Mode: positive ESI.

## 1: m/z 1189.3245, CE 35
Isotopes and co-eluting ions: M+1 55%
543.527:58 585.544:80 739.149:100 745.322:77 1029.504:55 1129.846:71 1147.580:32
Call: Tentative composition C54H61O30+. Much of the strong signal is not assigned to this ion. RT = 2790 s

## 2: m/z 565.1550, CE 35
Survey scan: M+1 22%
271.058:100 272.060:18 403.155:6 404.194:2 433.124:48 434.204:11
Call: Tentative composition C26H29O14+. A better scan would help confirm this. RT = 2789 s

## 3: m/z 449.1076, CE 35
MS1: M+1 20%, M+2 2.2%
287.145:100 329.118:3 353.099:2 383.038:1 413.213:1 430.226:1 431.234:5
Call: The ion is C21H21O11+. A better scan would help confirm this. Much of the strong signal is not assigned to this ion. RT = 2786 s

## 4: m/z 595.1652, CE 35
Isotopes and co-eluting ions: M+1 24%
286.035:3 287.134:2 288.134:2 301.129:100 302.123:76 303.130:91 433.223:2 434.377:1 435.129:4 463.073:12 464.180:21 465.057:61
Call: The ion is C27H31O15+. A better scan would help confirm this. RT = 2784 s

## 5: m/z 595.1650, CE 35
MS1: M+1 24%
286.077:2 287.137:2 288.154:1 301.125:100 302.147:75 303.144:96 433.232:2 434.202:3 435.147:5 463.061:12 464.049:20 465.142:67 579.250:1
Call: The ion is C27H31O15+. A better scan would help confirm this. RT = 2782 s

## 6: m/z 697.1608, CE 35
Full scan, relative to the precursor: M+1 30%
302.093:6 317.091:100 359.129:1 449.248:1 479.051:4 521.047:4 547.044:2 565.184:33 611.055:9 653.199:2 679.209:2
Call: Candidate ion formulas, none certain: C22H39N2O19P2+ (91% of fragment height). RT = 2799 s

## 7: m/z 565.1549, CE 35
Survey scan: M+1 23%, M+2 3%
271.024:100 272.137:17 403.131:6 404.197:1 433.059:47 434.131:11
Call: Tentative composition C26H29O14+. A better scan would help confirm this. RT = 2788 s.
Candidates, with the chance of each: Apiin, O=c1cc(-c2ccc(O)cc2)oc2cc(OC3OC(CO)C(O)C(O)C3OC3OCC(O)(CO)C3O)cc(O)c12 as [M+H]+: 0.21 | Pelargonidin 3-lathyroside, OCC1OC(Oc2cc3c(O)cc(O)cc3[o+]c2-c2ccc(O)cc2)C(OC2OCC(O)C(O)C2O)C(O)C1O as [M]+: 0.04 | something else: 0.75

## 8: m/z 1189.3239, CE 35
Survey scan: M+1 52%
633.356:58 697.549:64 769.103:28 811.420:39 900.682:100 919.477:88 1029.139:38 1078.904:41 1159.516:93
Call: Tentative composition C54H61O30+. A better scan would help confirm this. Much of the strong signal is not assigned to this ion. RT = 2788 s

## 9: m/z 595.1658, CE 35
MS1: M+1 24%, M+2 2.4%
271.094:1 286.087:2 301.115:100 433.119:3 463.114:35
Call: Tentative composition C27H31O15+. A better scan would help confirm this. RT = 2776 s

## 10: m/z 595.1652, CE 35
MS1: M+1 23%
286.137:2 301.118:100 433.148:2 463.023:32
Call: The ion is C27H31O15+. A better scan would help confirm this. Much of the strong signal is not assigned to this ion. RT = 2799 s

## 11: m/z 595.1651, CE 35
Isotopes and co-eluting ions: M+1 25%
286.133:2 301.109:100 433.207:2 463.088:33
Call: Tentative composition C27H31O15+. A better scan would help confirm this. RT = 2800 s

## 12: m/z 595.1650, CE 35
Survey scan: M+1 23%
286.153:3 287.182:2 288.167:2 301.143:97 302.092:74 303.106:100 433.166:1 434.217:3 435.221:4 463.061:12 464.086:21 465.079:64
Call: Tentative composition C27H31O15+. A better scan would help confirm this. RT = 2786 s.
Peak formulas, by exact mass: m/z 303.106 C13H19O8+ | m/z 301.143 C18H21O4+

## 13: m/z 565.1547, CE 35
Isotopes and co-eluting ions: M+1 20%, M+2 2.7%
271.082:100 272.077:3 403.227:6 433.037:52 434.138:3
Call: Tentative composition C26H29O14+. A better scan would help confirm this. RT = 2785 s.
Peak formulas, by exact mass: m/z 271.082 C12H15O7+
Candidates, with the chance of each: Apiin, O=c1cc(-c2ccc(O)cc2)oc2cc(OC3OC(CO)C(O)C(O)C3OC3OCC(O)(CO)C3O)cc(O)c12 as [M+H]+: 0.21 | Pelargonidin 3-lathyroside, OCC1OC(Oc2cc3c(O)cc(O)cc3[o+]c2-c2ccc(O)cc2)C(OC2OCC(O)C(O)C2O)C(O)C1O as [M]+: 0.04 | something else: 0.75

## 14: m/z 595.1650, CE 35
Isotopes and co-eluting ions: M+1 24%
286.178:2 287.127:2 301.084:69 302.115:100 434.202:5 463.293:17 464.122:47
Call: Tentative composition C27H31O15+. A better scan would help confirm this. RT = 2781 s

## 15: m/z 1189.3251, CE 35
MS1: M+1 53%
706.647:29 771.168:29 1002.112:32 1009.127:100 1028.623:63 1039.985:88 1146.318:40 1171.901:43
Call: Tentative composition C54H61O30+. A better scan would help confirm this. Much of the strong signal is not assigned to this ion. RT = 2784 s

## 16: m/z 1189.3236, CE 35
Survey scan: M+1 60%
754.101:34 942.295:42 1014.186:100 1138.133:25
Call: Tentative composition C54H61O30+. A better scan would help confirm this. RT = 2786 s

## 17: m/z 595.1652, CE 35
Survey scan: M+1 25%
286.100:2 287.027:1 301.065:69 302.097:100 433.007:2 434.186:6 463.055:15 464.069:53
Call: Tentative composition C27H31O15+. A better scan would help confirm this. RT = 2779 s

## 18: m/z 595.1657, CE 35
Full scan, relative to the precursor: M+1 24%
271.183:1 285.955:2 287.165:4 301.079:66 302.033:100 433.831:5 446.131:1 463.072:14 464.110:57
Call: Tentative composition C27H31O15+. A better scan would help confirm this. RT = 2778 s

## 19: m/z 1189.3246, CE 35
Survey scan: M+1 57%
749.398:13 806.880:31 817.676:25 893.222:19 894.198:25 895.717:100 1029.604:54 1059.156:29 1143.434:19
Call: Tentative composition C54H61O30+. A better scan would help confirm this. Much of the strong signal is not assigned to this ion. RT = 2792 s

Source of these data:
Listed for the study as a whole: Petroselinum crispum, blank sample
Mass spectrometer: LTQ-FT (Thermo Fisher Scientific)
This injection: organism: Petroselinum crispum; tissue: shoot; cultivar: Paramount; treatment: greenhouse grown, 34S labeled
Data set: LC-MS analysis of parsley
